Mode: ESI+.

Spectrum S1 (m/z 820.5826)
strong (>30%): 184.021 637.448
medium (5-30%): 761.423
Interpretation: Best ion formula, uncertain: C47H83NO8P+. This scan alone may not settle the call. Retention 1152 s.

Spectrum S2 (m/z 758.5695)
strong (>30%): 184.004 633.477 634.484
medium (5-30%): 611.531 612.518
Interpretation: C42H81NO8P+; most likely C42H80NO8P as [M+H]+. No structure assigned. This scan alone may not settle the call. Estimated probability 0.72. Retention 1199 s.

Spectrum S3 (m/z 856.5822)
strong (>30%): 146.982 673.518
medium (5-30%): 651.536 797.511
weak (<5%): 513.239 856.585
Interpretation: A weak lead: PC 40:6, C48H84NO8P, [M+Na]+. Estimated probability 0.61. Retention 1207 s.
Fragment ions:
- 146.982 C2H5NaO4P+
- 651.536 C43H71O4+
- 797.511 C45H75NaO8P+ loss of C3H9N
- 856.585 C48H84NNaO8P+ precursor

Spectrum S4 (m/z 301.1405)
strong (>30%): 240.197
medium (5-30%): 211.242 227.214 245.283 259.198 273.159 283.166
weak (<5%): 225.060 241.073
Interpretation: Best ion formula, uncertain: C16H22NaO4+. This scan alone may not settle the call. Some main peaks are unassigned, so the spectrum may be mixed. Retention 1070 s.

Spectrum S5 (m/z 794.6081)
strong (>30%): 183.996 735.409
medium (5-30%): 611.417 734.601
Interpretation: Best ion formula, uncertain: C46H85NO7P+. This scan alone may not settle the call. Some main peaks are unassigned, so the spectrum may be mixed. Retention 1195 s.

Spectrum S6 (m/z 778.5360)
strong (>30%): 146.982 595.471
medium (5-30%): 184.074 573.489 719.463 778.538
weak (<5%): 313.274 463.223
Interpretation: Best ion formula, uncertain: C42H78NNaO8P+. Likely class: Glycerophospholipids. Estimated probability 0.51. Retention 1072 s.
Fragment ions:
- 146.982 C2H5NaO4P+
- 463.223 C23H37NaO6P+
- 573.489 C37H65O4+
- 719.463 C39H69NaO8P+ loss of C3H9N
- 778.538 C42H78NNaO8P+ precursor

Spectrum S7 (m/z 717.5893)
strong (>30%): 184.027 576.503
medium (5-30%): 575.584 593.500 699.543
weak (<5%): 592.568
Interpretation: Likely the lipid SM 35:1;O2 (C40H81N2O6P, [M+H]+). This scan alone may not settle the call. Estimated probability 0.79. Retention 1164 s.
Fragment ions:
- 592.568 C38H74NO3+
- 593.500 C32H70N2O5P+

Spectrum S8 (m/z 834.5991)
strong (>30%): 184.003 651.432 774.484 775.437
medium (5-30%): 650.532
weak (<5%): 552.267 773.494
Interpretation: Best ion formula, uncertain: C48H85NO8P+. This scan alone may not settle the call. Retention 1196 s.

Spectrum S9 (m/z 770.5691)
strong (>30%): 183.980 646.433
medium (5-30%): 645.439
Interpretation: Best ion formula, uncertain: C43H81NO8P+. Likely class: Glycerophospholipids. This scan alone may not settle the call. Estimated probability 0.77. Retention 1084 s.
Fragment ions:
- 645.439 C34H64NO8P+•

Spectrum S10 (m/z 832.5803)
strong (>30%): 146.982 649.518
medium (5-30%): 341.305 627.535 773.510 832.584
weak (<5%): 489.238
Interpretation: A weak lead: PC 38:4, C46H84NO8P, [M+Na]+. Estimated probability 0.50. Retention 1233 s.
Fragment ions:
- 146.982 C2H5NaO4P+
- 341.305 C21H41O3+
- 489.238 C25H39NaO6P+
- 773.510 C43H75NaO8P+ loss of C3H9N
- 832.584 C46H84NNaO8P+ precursor

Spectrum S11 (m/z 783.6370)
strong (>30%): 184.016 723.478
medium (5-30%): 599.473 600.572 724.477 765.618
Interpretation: Likely the lipid SM 40:3;O2 (C45H87N2O6P, [M+H]+). This scan alone may not settle the call. Estimated probability 0.71. Retention 1238 s.
Fragment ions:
- 184.016 C7H7NO3P+
- 600.572 C40H74NO2+

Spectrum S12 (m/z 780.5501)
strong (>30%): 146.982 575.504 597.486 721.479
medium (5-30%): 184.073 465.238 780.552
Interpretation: C42H80NNaO8P+; most likely C42H80NO8P as [M+Na]+. No structure assigned. Likely class: Glycerophospholipids. Estimated probability 0.83. Retention 1155 s.
Fragment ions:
- 146.982 C2H5NaO4P+
- 465.238 C23H39NaO6P+
- 575.504 C37H67O4+
- 721.479 C39H71NaO8P+ loss of C3H9N
- 780.552 C42H80NNaO8P+ precursor

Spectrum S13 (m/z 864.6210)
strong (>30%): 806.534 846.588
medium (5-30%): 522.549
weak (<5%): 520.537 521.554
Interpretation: Best ion formula, uncertain: C46H88NO13+. What was isolated is the M+2 isotope of that ion. Retention 1096 s.

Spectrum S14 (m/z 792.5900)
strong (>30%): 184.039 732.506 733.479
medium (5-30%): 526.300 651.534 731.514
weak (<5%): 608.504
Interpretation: Best ion formula, uncertain: C46H83NO7P+. This scan alone may not settle the call. Estimated probability 0.68. Retention 1200 s.
Fragment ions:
- 184.039 C11H6NO2+
- 732.506 C43H73O7P+•

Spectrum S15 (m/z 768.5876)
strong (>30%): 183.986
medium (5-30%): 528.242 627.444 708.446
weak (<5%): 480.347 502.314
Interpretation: Best ion formula, uncertain: C44H83NO7P+. This scan alone may not settle the call. Retention 1223 s.

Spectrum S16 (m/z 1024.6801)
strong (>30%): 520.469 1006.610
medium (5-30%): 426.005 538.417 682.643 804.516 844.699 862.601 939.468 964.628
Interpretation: Best ion formula, uncertain: C52H98NO18+. This scan alone may not settle the call. Some main peaks are unassigned, so the spectrum may be mixed. Retention 1063 s.

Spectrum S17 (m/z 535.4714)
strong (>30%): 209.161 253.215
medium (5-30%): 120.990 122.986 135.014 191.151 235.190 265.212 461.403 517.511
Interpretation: Best ion formula, uncertain: C34H63O4+. Some main peaks are unassigned, so the spectrum may be mixed. Retention 1077 s.

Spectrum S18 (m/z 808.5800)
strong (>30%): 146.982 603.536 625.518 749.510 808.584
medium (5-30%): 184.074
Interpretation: Best ion formula, uncertain: C44H84NNaO8P+. Likely class: Glycerophospholipids. Estimated probability 0.64. Retention 1245 s.
Fragment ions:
- 146.982 C2H5NaO4P+
- 603.536 C39H71O4+
- 749.510 C41H75NaO8P+ loss of C3H9N
- 808.584 C44H84NNaO8P+ precursor

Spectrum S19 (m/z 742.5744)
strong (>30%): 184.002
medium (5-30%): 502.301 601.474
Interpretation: Best ion formula, uncertain: C42H81NO7P+. This scan alone may not settle the call. Retention 1199 s.

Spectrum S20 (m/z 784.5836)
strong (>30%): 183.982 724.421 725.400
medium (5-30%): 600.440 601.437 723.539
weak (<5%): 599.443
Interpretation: Best ion formula, uncertain: C44H83NO8P+. Some main peaks are unassigned, so the spectrum may be mixed. Retention 1214 s.

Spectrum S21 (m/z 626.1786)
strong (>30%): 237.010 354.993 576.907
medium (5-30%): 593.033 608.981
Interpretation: Reads as siloxane background ion. This scan alone may not settle the call. Estimated probability 0.93. Retention 1065 s.

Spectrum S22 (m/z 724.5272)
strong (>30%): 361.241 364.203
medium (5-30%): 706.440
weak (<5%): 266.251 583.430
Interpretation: Best ion formula, uncertain: C41H75NO7P+. This scan alone may not settle the call. Estimated probability 0.90. Retention 1204 s.
Fragment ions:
- 361.241 C25H31NO+•
- 364.203 C20H31NO3P+

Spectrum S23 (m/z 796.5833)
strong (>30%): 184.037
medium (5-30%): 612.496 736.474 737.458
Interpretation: C45H83NO8P+; most likely C45H82NO8P as [M+H]+. No structure assigned. Likely class: Glycerophospholipids. This scan alone may not settle the call. Estimated probability 0.91. Retention 1176 s.
Fragment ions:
- 184.037 C4H11NO5P+
- 612.496 C32H71NO7P+

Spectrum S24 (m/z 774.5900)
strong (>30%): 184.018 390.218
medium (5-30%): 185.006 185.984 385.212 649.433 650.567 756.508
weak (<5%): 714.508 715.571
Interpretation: Best ion formula, uncertain: C43H83NO8P+. What was isolated is the M+2 isotope of that ion. Retention 1178 s.

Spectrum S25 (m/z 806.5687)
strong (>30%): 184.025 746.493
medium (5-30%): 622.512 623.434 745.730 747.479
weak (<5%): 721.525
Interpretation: C46H81NO8P+; most likely C46H80NO8P as [M+H]+. No structure assigned. Likely class: Glycerophospholipids. Estimated probability 0.88. Retention 1078 s.
Fragment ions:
- 184.025 C7H6NO5+
- 623.434 C35H62NO6P+•

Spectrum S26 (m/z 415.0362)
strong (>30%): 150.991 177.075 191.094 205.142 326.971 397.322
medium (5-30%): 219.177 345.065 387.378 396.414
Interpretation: Reads as inorganic or metal-containing ion. This scan alone may not settle the call. Estimated probability 0.78. Retention 1111 s.

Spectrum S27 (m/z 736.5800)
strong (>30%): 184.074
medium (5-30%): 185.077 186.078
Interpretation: A weak lead: PC O-32:0;O, C40H82NO8P, [M+H]+. Estimated probability 0.83. Retention 1208 s.
Fragment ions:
- 184.074 C5H15NO4P+

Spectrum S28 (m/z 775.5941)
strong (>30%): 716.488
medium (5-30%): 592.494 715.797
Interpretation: Best ion formula, uncertain: C42H84N2O8P+. This scan alone may not settle the call. Some main peaks are unassigned, so the spectrum may be mixed. Retention 1162 s.

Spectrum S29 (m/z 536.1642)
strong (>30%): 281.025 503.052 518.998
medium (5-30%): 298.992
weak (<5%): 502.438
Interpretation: Reads as siloxane background ion. This scan alone may not settle the call. Estimated probability 0.93. Retention 1104 s.

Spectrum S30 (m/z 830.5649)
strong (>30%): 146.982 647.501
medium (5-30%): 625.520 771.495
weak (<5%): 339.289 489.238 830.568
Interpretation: C46H82NNaO8P+; most likely C46H82NO8P as [M+Na]+. No structure assigned. Likely class: Glycerophospholipids. Estimated probability 0.78. Retention 1129 s.
Fragment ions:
- 146.982 C2H5NaO4P+
- 339.289 C21H39O3+
- 771.495 C43H73NaO8P+ loss of C3H9N
- 830.568 C46H82NNaO8P+ precursor

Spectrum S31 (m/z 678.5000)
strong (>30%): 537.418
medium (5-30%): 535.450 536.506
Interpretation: Reads as inorganic or metal-containing ion. This scan alone may not settle the call. Estimated probability 0.78. Retention 1080 s.

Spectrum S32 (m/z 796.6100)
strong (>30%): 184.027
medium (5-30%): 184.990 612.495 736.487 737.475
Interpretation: Best ion formula, uncertain: C46H85NO7P+. What was isolated is the M+2 isotope of that ion. Retention 1197 s.

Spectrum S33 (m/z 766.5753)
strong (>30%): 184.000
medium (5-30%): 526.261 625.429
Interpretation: Best ion formula, uncertain: C44H81NO7P+. This scan alone may not settle the call. Estimated probability 0.78. Retention 1172 s.
Fragment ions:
- 184.000 C3H7NO6P+

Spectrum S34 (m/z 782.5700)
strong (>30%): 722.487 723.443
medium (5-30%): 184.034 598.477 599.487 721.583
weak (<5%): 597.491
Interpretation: Best ion formula, uncertain: C44H81NO8P+. This scan alone may not settle the call. Estimated probability 0.78. Retention 1143 s.
Fragment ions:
- 598.477 C42H62O2+•
- 722.487 C41H71O8P+•

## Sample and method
Mass spectrometer: LTQ Velos ETD
Study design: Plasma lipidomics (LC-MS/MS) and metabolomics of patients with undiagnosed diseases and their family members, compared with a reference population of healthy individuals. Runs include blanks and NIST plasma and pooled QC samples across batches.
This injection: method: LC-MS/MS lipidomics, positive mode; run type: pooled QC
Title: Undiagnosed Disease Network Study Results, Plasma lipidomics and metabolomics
